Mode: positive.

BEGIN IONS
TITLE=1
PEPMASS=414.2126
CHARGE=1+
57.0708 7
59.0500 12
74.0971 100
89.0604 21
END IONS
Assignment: Best ion formula, uncertain: C20H32NO8+. This scan alone may not settle the call. RT 5.1 min.
Peak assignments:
m/z 89.0604 C4H9O2+
m/z 59.0500 C3H7O+
m/z 57.0708 C4H9+

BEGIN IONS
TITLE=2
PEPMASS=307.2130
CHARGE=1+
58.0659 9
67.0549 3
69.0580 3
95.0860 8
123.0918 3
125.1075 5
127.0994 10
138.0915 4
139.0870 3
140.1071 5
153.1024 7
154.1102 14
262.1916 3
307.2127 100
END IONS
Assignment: The ion at 154.1102 would be the monomer if this is a proton-bound dimer. Losses from the precursor: CH3NO to 262.1916. Small ions: 153.1024 C8H13N2O+, 140.1071 C8H14NO+, 139.0870 C7H11N2O+, 138.0915 C8H12NO+, 125.1075 C7H13N2+, 123.0918 C7H11N2+, 95.0860 C7H11+, 67.0549 C5H7+. RT 5.1 min.

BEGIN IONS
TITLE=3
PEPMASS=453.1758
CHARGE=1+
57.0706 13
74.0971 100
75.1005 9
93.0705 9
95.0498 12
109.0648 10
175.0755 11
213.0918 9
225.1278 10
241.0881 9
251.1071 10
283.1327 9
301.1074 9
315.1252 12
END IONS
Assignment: Best ion formula, uncertain: C22H29O10+. Much of the strong signal is not assigned to this ion. RT 5.2 min.

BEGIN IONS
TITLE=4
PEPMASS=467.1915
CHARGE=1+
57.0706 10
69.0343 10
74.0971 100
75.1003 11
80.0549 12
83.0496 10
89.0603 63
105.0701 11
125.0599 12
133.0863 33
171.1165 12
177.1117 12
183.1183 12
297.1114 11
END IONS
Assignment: Best ion formula, uncertain: C23H31O10+. RT 5.2 min.
Peak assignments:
m/z 183.1183 C14H15+
m/z 171.1165 C13H15+
m/z 133.0863 C6H13O3+
m/z 125.0599 C7H9O2+
m/z 105.0701 C8H9+
m/z 89.0603 C4H9O2+
m/z 83.0496 C5H7O+
m/z 69.0343 C4H5O+
m/z 57.0706 C4H9+

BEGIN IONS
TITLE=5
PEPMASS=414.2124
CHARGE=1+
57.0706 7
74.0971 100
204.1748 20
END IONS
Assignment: Best ion formula, uncertain: C20H32NO8+. This scan alone may not settle the call. RT 5.2 min.
Peak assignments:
m/z 204.1748 C14H22N+
m/z 57.0706 C4H9+

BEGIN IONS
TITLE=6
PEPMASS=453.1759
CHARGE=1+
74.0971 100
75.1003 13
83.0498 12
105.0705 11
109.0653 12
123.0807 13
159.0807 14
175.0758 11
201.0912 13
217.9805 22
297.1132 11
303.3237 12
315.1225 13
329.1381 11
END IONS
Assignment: Best ion formula, uncertain: C22H29O10+. RT 5.3 min.

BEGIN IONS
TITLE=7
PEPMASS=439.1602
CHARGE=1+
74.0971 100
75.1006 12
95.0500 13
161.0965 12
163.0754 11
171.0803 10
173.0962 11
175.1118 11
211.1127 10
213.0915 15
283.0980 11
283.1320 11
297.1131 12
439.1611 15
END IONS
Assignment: Best ion formula, uncertain: C21H27O10+. RT 5.4 min.

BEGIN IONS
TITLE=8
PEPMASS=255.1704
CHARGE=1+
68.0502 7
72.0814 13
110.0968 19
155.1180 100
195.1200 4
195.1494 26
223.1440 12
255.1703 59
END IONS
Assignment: Likely formula C13H22N2O3 ([M+H]+, ion C13H23N2O3+). RT 5.5 min.
Peak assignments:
m/z 255.1703 C13H23N2O3+ (precursor)
m/z 223.1440 C12H19N2O2+ (CH4O lost)
m/z 195.1494 C11H19N2O+ (C2H4O2 lost)
m/z 155.1180 C8H15N2O+
m/z 110.0968 C7H12N+
m/z 72.0814 C4H10N+
m/z 68.0502 C4H6N+

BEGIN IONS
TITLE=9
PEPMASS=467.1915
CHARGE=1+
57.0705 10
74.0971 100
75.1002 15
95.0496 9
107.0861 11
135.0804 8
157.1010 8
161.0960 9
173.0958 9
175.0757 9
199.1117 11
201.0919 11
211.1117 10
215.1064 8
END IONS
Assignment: Best ion formula, uncertain: C23H31O10+. Much of the strong signal is not assigned to this ion. RT 5.5 min.

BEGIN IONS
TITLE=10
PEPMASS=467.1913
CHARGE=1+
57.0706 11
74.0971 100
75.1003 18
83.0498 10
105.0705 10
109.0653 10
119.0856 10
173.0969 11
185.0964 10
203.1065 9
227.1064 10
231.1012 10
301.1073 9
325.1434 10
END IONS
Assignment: Best ion formula, uncertain: C23H31O10+. Much of the strong signal is not assigned to this ion. RT 5.6 min.

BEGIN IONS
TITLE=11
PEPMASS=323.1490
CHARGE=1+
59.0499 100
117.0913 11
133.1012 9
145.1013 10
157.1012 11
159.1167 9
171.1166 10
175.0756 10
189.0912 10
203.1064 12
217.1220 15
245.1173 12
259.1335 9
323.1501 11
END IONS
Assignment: Likely formula C17H22O6 ([M+H]+, ion C17H23O6+). RT 5.7 min.
Peak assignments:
m/z 323.1501 C17H23O6+ (precursor)
m/z 259.1335 C16H19O3+ (CH2O2 + H2O lost)
m/z 245.1173 C15H17O3+ (C2H6O3 lost)
m/z 203.1064 C13H15O2+
m/z 189.0912 C12H13O2+
m/z 175.0756 C11H11O2+
m/z 171.1166 C13H15+
m/z 159.1167 C12H15+
m/z 157.1012 C12H13+
m/z 145.1013 C11H13+
m/z 133.1012 C10H13+
m/z 117.0913 C6H13O2+
m/z 59.0499 C3H7O+

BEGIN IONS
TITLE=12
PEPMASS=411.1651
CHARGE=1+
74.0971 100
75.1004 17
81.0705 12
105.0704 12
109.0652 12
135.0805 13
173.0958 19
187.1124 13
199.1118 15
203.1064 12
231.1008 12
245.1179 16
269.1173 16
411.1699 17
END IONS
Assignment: Likely formula C20H26O9 ([M+H]+, ion C20H27O9+). RT 5.8 min.
Peak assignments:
m/z 411.1699 C20H27O9+ (precursor)
m/z 269.1173 C17H17O3+
m/z 245.1179 C15H17O3+
m/z 203.1064 C13H15O2+
m/z 199.1118 C14H15O+
m/z 187.1124 C13H15O+
m/z 173.0958 C12H13O+
m/z 135.0805 C9H11O+
m/z 109.0652 C7H9O+
m/z 105.0704 C8H9+
m/z 81.0705 C6H9+

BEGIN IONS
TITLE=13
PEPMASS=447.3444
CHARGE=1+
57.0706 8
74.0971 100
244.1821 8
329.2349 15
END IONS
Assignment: Small ions: 74.0971 C4H12N+. RT 5.9 min.

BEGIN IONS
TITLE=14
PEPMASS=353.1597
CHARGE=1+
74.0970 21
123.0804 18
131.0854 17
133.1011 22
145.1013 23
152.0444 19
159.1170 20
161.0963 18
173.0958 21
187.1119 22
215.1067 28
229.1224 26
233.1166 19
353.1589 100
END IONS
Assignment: Likely formula C18H24O7 ([M+H]+, ion C18H25O7+). RT 6.2 min.
Peak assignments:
m/z 353.1589 C18H25O7+ (precursor)
m/z 229.1224 C15H17O2+
m/z 215.1067 C14H15O2+
m/z 187.1119 C13H15O+
m/z 173.0958 C12H13O+
m/z 161.0963 C11H13O+
m/z 159.1170 C12H15+
m/z 145.1013 C11H13+
m/z 133.1011 C10H13+
m/z 131.0854 C10H11+
m/z 123.0804 C8H11O+

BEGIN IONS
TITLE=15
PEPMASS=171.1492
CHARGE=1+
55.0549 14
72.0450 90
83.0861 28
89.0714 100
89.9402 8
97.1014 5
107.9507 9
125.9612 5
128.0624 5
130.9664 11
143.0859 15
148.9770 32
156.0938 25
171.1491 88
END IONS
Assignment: Tentatively 3-Cyclohexyl-1,1-dimethylurea, CN(C)C(=O)NC1CCCCC1 (C9H18N2O, [M+H]+). RT 6.4 min.
Peak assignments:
m/z 171.1491 C9H19N2O+ (precursor)
m/z 97.1014 C7H13+ (C2H6N2O lost)
m/z 89.0714 C3H9N2O+ (C6H10 lost)
m/z 83.0861 C6H11+ (C3H8N2O lost)
m/z 72.0450 C3H6NO+ (C6H13N lost)
m/z 55.0549 C4H7+
Ranked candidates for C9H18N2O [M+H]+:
3-Cyclohexyl-1,1-dimethylurea, CN(C)C(=O)NC1CCCCC1: 0.55
none of these: 0.45

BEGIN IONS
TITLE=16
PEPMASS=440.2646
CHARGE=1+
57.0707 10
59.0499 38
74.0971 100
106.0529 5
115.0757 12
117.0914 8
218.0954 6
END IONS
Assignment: Small ions: 117.0914 C6H13O2+, 115.0757 C6H11O2+, 74.0971 C4H12N+. RT 6.5 min.

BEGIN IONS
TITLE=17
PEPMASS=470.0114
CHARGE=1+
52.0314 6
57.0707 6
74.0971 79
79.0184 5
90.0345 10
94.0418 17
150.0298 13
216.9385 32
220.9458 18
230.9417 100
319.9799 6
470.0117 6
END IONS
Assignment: Small ions: 90.0345 C6H4N+, 74.0971 C4H12N+. RT 6.6 min.

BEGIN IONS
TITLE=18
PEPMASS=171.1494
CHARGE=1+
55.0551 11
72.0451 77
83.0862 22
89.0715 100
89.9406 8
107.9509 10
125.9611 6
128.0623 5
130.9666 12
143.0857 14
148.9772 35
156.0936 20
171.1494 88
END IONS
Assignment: Tentatively 3-Cyclohexyl-1,1-dimethylurea, CN(C)C(=O)NC1CCCCC1 (C9H18N2O, [M+H]+). RT 6.6 min.
Peak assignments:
m/z 171.1494 C9H19N2O+ (precursor)
m/z 89.0715 C3H9N2O+ (C6H10 lost)
m/z 83.0862 C6H11+ (C3H8N2O lost)
m/z 72.0451 C3H6NO+ (C6H13N lost)
m/z 55.0551 C4H7+
Ranked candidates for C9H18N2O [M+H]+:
3-Cyclohexyl-1,1-dimethylurea, CN(C)C(=O)NC1CCCCC1: 0.55
none of these: 0.45

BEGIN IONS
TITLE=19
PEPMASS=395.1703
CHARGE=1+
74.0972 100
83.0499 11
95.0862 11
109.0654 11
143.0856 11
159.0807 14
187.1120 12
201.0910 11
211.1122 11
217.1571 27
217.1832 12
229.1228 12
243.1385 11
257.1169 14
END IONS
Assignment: Best ion formula, uncertain: C20H27O8+. RT 6.7 min.

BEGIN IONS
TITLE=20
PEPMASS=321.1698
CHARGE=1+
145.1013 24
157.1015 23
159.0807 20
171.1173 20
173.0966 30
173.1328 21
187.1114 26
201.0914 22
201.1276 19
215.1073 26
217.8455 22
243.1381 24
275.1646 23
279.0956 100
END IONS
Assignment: Likely formula C18H24O5 ([M+H]+, ion C18H25O5+). RT 6.7 min.
Peak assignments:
m/z 275.1646 C17H23O3+ (CH2O2 lost)
m/z 243.1381 C16H19O2+ (C2H6O3 lost)
m/z 215.1073 C14H15O2+
m/z 201.1276 C14H17O+
m/z 201.0914 C13H13O2+
m/z 173.1328 C13H17+
m/z 173.0966 C12H13O+
m/z 171.1173 C13H15+
m/z 159.0807 C11H11O+
m/z 157.1015 C12H13+
m/z 145.1013 C11H13+

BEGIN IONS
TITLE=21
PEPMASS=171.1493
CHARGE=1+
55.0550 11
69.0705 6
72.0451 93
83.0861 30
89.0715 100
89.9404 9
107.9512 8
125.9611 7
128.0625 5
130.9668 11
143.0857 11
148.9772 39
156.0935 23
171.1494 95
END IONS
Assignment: Tentatively 3-Cyclohexyl-1,1-dimethylurea, CN(C)C(=O)NC1CCCCC1 (C9H18N2O, [M+H]+). RT 6.8 min.
Peak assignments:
m/z 171.1494 C9H19N2O+ (precursor)
m/z 89.0715 C3H9N2O+ (C6H10 lost)
m/z 83.0861 C6H11+ (C3H8N2O lost)
m/z 72.0451 C3H6NO+ (C6H13N lost)
m/z 69.0705 C5H9+
m/z 55.0550 C4H7+
Ranked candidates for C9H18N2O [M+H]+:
3-Cyclohexyl-1,1-dimethylurea, CN(C)C(=O)NC1CCCCC1: 0.55
none of these: 0.45

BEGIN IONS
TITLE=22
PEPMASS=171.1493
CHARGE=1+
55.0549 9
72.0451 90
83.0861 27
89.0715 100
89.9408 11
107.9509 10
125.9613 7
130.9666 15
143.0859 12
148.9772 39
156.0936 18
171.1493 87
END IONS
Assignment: Tentatively 3-Cyclohexyl-1,1-dimethylurea, CN(C)C(=O)NC1CCCCC1 (C9H18N2O, [M+H]+). RT 7.0 min.
Peak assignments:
m/z 171.1493 C9H19N2O+ (precursor)
m/z 89.0715 C3H9N2O+ (C6H10 lost)
m/z 83.0861 C6H11+ (C3H8N2O lost)
m/z 72.0451 C3H6NO+ (C6H13N lost)
m/z 55.0549 C4H7+
Ranked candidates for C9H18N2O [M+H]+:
3-Cyclohexyl-1,1-dimethylurea, CN(C)C(=O)NC1CCCCC1: 0.55
none of these: 0.45

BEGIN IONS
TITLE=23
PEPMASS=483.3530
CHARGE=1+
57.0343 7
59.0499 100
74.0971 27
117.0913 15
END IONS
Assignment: Likely PPG (8), CC(O)COC(C)COC(C)COC(C)COC(C)COC(C)COC(C)COC(C)CO or a close isomer (C24H50O9, [M+H]+). Likely class: Organooxygen compounds. RT 7.0 min.
Peak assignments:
m/z 117.0913 C6H13O2+
m/z 59.0499 C3H7O+
m/z 57.0343 C3H5O+
Ranked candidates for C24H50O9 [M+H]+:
PPG (8), CC(O)COC(C)COC(C)COC(C)COC(C)COC(C)COC(C)COC(C)CO: 0.43
CC(O)COC(C)COC(C)COC(C)COCC(C)OCC(C)OCC(C)OCC(C)O: 0.06
none of these: 0.51

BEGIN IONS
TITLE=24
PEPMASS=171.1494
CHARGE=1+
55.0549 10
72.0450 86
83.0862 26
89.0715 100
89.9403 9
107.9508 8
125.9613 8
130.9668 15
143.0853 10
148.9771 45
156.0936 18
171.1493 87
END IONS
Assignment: Tentatively 3-Cyclohexyl-1,1-dimethylurea, CN(C)C(=O)NC1CCCCC1 (C9H18N2O, [M+H]+). RT 7.1 min.
Peak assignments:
m/z 171.1493 C9H19N2O+ (precursor)
m/z 89.0715 C3H9N2O+ (C6H10 lost)
m/z 83.0862 C6H11+ (C3H8N2O lost)
m/z 72.0450 C3H6NO+ (C6H13N lost)
m/z 55.0549 C4H7+
Ranked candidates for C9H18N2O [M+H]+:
3-Cyclohexyl-1,1-dimethylurea, CN(C)C(=O)NC1CCCCC1: 0.55
none of these: 0.45

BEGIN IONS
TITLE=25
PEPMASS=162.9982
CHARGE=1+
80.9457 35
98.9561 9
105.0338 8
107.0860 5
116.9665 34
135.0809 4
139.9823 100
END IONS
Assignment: Likely inorganic or metal-containing ion. This scan alone may not settle the call. RT 7.2 min.

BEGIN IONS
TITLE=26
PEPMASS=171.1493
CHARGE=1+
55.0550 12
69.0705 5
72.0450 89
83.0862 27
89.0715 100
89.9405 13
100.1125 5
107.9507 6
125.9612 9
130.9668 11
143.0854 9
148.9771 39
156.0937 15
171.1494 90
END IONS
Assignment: Tentatively 3-Cyclohexyl-1,1-dimethylurea, CN(C)C(=O)NC1CCCCC1 (C9H18N2O, [M+H]+). RT 7.2 min.
Peak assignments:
m/z 171.1494 C9H19N2O+ (precursor)
m/z 100.1125 C6H14N+ (C3H5NO lost)
m/z 89.0715 C3H9N2O+ (C6H10 lost)
m/z 83.0862 C6H11+ (C3H8N2O lost)
m/z 72.0450 C3H6NO+ (C6H13N lost)
m/z 69.0705 C5H9+
m/z 55.0550 C4H7+
Ranked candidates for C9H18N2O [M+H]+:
3-Cyclohexyl-1,1-dimethylurea, CN(C)C(=O)NC1CCCCC1: 0.55
none of these: 0.45

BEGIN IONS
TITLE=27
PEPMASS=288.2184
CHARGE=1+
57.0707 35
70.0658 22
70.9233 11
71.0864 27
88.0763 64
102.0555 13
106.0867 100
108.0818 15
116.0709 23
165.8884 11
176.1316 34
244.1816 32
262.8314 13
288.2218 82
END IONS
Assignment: Small ions: 116.0709 C5H10NO2+, 106.0867 C4H12NO2+, 102.0555 C4H8NO2+, 88.0763 C4H10NO+, 70.0658 C4H8N+. RT 7.3 min.

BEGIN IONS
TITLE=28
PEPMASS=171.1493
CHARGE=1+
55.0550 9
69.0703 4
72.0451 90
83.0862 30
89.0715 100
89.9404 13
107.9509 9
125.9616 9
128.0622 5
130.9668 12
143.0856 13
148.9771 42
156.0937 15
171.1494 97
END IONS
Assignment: Tentatively 3-Cyclohexyl-1,1-dimethylurea, CN(C)C(=O)NC1CCCCC1 (C9H18N2O, [M+H]+). RT 7.3 min.
Peak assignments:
m/z 171.1494 C9H19N2O+ (precursor)
m/z 89.0715 C3H9N2O+ (C6H10 lost)
m/z 83.0862 C6H11+ (C3H8N2O lost)
m/z 72.0451 C3H6NO+ (C6H13N lost)
m/z 69.0703 C5H9+
m/z 55.0550 C4H7+
Ranked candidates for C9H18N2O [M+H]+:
3-Cyclohexyl-1,1-dimethylurea, CN(C)C(=O)NC1CCCCC1: 0.55
none of these: 0.45

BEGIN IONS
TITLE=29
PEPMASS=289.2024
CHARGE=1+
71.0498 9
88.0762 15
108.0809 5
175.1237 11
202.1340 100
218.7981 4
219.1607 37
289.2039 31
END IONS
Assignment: Ranked ion formulas (unconfirmed): C16H25N4O+ (72% of fragment height). Top candidate: [M+H]+ of C16H24N4O. If C16H25N4O+: main product ions: 219.1607 C12H19N4+, 202.1340 C12H16N3+, 175.1237 C11H15N2+, 108.0809 C7H10N+, 88.0762 C4H10NO+, 71.0498 C4H7O+. RT 7.3 min.

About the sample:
Source given for the study: environmental samples
MS platform: Q Exactive HF
Preparation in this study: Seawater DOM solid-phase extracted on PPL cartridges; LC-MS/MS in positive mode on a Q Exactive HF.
This injection: setting: ocean cast 43; extract: PPL solid-phase extraction; method: LC-MS/MS positive mode, Q Exactive HF; material: seawater dissolved organic matter
Data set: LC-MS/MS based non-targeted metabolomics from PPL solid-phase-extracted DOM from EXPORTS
Tags: DOM, LC-MS/MS
